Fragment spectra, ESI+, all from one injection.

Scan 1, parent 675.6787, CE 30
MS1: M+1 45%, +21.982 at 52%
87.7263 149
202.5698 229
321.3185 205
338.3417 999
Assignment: Ion formula C44H87N2O2+; adduct and structure open. Retention time: 228 s.

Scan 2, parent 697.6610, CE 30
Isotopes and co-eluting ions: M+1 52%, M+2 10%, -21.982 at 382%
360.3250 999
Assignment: Ion formula probably C44H86N2NaO2+. (p = 0.66). Retention time: 226 s.
Annotated peaks: 360.3250 = C22H43NNaO+

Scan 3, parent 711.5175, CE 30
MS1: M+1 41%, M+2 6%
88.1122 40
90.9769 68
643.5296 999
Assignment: Tentative formulas, best first: C39H71N2O9+ 0.21. Retention time: 428 s.

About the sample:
Instrument: Thermo Q Exactive Plus Orbitrap
Study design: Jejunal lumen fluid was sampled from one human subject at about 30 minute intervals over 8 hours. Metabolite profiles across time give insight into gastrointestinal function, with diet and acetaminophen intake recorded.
Run details: method: CSH, positive mode; run type: pooled QC; material: Jejunum
Data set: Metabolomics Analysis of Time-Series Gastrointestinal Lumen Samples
